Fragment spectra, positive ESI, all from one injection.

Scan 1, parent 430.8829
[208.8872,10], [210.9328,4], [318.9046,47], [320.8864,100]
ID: Reads as inorganic or metal-containing ion. This scan alone may not settle the call. Confidence 0.78. Elutes at 658 s.

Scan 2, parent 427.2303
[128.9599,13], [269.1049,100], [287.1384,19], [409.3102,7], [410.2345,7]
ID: Best ion formula, uncertain: C20H36NaO8+. This scan alone may not settle the call. Some main peaks are unassigned, so the spectrum may be mixed. Elutes at 654 s.

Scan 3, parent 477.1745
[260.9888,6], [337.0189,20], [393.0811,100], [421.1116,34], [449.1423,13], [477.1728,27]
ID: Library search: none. Candidate ion formulas, none certain: C24H29O10+ (score 0.70, explains 100%). Assuming C24H29O10+: main product ions: 449.1423 C22H25O10+, 421.1116 C20H21O10+, 393.0811 C18H17O10+, 337.0189 C14H9O10+, 260.9888 C8H5O10+. Losses from the precursor: C2H4 to 449.1423, C4H8 to 421.1116. Elutes at 618 s.

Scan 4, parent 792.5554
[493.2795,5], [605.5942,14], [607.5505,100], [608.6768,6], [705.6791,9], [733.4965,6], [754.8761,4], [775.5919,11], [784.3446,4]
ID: Best ion formula, uncertain: C45H79NO8P+. Confidence 0.56. Elutes at 644 s.

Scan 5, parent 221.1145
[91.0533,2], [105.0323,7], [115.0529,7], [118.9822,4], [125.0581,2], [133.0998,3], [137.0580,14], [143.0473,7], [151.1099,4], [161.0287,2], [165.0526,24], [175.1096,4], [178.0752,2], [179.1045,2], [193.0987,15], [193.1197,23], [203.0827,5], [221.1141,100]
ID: Best ion formula, uncertain: C11H18NaO3+. The call may need more than this one scan. Confidence 0.64. Elutes at 665 s.
Peaks:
  m/z 221.1141 C11H18NaO3+ (precursor)
  m/z 193.1197 C10H18NaO2+ loss of CO
  m/z 179.1045 C9H16NaO2+ loss of C2H2O
  m/z 175.1096 C10H16NaO+ loss of CH2O2
  m/z 165.0526 C7H10NaO3+ loss of C4H8
  m/z 151.1099 C8H16NaO+ loss of C3H2O2
  m/z 137.0580 C6H10NaO2+ loss of C5H8O
  m/z 125.0581 C5H10NaO2+ loss of C6H8O
  m/z 91.0533 C7H7+

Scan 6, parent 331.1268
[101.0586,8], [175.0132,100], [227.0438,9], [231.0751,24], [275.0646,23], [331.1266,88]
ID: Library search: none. Candidate ion formulas, none certain: C10H24N2O8P+ (score 0.20, explains 86%). Losses from the precursor: C4H8 to 275.0646. Elutes at 615 s.

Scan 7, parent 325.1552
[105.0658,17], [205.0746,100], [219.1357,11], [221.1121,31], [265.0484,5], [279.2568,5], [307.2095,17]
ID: Best ion formula, uncertain: C19H21N2O3+. Elutes at 610 s.

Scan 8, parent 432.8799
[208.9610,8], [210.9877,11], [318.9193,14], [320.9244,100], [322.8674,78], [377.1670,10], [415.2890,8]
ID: Reads as inorganic or metal-containing ion. Confidence 0.80. Elutes at 667 s.

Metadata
Organism or sample type: Homo sapiens
Mass spectrometer: LTQ Orbitrap Velos
Preparation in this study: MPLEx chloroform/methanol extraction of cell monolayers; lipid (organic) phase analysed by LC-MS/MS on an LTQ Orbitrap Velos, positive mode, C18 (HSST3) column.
Sample: time: 7 h; method: lipidomics LC-MS/MS, positive mode, C18 column, LTQ Orbitrap Velos; extract: MPLEx chloroform/methanol, organic phase (lipids); material: cultured lung cells, lipid extract; strain: Calu-3; treatment: mock infection
Dataset: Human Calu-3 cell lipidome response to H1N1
